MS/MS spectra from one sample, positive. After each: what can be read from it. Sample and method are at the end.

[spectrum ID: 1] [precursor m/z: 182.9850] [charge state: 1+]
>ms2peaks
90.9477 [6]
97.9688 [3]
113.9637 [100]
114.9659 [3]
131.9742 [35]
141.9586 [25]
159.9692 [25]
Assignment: Reads as inorganic or metal-containing ion. RT = 11.7 min

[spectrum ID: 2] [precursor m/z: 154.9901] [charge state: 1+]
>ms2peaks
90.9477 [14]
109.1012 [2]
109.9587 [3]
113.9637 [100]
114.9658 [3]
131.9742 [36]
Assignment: Likely iron adduct ion: FeC4H7N2O+. RT = 11.9 min

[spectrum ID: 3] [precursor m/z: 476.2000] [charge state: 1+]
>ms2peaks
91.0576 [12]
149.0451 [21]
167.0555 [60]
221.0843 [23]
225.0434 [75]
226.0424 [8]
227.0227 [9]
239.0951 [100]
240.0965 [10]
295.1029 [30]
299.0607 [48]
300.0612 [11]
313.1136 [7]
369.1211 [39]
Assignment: Reads as siloxane background ion. RT = 11.9 min

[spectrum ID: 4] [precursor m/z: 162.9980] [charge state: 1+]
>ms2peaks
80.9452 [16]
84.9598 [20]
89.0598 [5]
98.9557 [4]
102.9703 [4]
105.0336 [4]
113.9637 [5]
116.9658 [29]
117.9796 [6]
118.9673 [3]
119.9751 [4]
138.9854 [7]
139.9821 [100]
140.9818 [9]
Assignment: Reads as inorganic or metal-containing ion. RT = 12.0 min

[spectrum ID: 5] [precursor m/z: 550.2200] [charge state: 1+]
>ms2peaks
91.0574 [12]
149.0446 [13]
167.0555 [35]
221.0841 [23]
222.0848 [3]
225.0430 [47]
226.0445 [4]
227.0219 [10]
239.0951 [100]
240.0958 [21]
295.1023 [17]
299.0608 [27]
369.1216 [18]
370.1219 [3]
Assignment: Reads as siloxane background ion. RT = 12.0 min

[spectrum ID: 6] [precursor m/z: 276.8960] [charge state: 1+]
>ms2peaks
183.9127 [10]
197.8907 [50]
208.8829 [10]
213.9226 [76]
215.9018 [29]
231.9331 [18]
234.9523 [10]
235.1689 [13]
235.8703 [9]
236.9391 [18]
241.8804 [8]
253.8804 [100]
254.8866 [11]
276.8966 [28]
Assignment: Reads as inorganic or metal-containing ion. RT = 11.8 min

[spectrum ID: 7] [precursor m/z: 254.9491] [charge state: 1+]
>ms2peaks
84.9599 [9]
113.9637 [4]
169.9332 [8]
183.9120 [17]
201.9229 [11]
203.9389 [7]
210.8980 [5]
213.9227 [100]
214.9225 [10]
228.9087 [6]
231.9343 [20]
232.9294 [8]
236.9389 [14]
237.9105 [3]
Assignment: Reads as inorganic or metal-containing ion. RT = 11.8 min

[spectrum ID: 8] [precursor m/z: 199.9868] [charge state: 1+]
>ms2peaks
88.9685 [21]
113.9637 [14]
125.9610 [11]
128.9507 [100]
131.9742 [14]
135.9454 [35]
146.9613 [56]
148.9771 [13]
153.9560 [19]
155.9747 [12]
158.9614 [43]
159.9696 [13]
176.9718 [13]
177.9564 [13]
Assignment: Reads as inorganic or metal-containing ion. RT = 11.6 min

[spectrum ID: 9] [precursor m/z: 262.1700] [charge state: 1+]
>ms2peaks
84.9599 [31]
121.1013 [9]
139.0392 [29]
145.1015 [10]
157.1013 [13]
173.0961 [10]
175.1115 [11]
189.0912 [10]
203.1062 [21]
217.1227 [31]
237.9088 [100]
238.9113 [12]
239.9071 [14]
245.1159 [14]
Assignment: Not annotated. RT = 11.8 min

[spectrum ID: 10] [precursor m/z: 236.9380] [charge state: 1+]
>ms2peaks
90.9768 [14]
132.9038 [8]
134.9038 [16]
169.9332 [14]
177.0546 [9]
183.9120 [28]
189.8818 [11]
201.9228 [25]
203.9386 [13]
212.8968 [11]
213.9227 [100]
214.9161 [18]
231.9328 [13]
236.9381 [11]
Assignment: Reads as inorganic or metal-containing ion. RT = 11.8 min

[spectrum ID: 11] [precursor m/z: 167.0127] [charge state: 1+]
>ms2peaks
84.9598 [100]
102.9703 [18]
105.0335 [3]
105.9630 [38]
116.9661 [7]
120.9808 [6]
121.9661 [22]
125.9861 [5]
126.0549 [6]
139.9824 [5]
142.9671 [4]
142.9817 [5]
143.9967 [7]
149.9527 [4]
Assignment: Reads as inorganic or metal-containing ion. RT = 11.9 min

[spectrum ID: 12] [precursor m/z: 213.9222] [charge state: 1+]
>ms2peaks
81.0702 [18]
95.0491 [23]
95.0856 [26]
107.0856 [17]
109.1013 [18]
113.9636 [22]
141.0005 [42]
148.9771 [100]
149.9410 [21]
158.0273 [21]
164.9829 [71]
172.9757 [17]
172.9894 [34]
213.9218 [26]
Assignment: Unknown. RT = 11.9 min

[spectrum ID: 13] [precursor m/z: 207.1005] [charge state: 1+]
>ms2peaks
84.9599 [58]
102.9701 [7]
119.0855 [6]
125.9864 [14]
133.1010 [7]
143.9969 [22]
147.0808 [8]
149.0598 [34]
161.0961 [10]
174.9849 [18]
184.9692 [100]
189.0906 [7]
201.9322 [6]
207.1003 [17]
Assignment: C12H15O3+; most likely C12H14O3 as [M+H]+. No structure assigned. Much of the strong signal is not assigned to this ion. RT = 11.7 min

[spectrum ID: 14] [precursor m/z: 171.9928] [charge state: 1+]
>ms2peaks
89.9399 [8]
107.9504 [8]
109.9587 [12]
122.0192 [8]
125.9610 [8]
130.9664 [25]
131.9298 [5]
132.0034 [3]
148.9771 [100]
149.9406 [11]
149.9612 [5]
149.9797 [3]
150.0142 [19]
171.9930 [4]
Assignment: Reads as inorganic or metal-containing ion. RT = 11.8 min

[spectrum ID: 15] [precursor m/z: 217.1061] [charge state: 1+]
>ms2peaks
83.0492 [14] C5H7O+
89.0599 [11] C4H9O2+
101.0599 [14] C5H9O2+
111.0441 [62] C6H7O2+
129.0547 [18] C6H9O3+ loss of C4H8O2
129.0697 [21]
150.9753 [20]
155.0703 [85] C8H11O3+ loss of C2H6O2
166.9816 [21]
173.0809 [90] C8H13O4+ loss of C2H4O
193.0042 [20]
194.9435 [100]
195.0020 [12]
217.1062 [100] C10H17O5+ (precursor)
Assignment: Ion formula probably C10H17O5+. RT = 12.0 min

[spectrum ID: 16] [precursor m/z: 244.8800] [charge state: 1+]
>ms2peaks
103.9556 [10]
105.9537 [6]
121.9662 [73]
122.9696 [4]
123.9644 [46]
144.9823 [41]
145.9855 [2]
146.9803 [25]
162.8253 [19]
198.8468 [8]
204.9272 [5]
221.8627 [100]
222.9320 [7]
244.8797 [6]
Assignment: Reads as inorganic or metal-containing ion. RT = 12.0 min

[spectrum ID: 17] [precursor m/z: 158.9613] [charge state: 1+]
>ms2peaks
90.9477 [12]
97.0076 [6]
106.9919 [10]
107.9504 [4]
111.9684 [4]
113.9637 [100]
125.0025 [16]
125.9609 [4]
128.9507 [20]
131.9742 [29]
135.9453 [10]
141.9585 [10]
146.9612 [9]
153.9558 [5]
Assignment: Reads as inorganic or metal-containing ion. RT = 11.9 min

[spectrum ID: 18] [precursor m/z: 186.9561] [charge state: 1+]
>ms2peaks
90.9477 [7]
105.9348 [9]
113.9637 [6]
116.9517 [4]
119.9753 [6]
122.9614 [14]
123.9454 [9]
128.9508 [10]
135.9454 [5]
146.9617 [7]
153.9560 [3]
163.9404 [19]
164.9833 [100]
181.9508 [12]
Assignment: Reads as inorganic or metal-containing ion. RT = 12.0 min

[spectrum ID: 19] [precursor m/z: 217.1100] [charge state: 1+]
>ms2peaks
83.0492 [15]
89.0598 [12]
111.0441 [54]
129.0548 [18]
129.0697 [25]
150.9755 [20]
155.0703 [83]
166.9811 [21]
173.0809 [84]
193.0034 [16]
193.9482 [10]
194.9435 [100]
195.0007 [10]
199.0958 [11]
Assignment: No confident match or formula. RT = 11.7 min

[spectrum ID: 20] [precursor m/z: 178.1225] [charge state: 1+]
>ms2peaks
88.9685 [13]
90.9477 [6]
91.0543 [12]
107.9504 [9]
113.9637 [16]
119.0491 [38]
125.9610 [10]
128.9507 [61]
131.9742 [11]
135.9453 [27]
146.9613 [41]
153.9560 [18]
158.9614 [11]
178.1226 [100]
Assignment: Ion formula C11H16NO+; adduct and structure open. This scan alone may not settle the call. Much of the strong signal is not assigned to this ion. RT = 11.7 min

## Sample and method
Mass spectrometer: Q Exactive
Run type: blank
Study: ONR RatStudy
MassIVE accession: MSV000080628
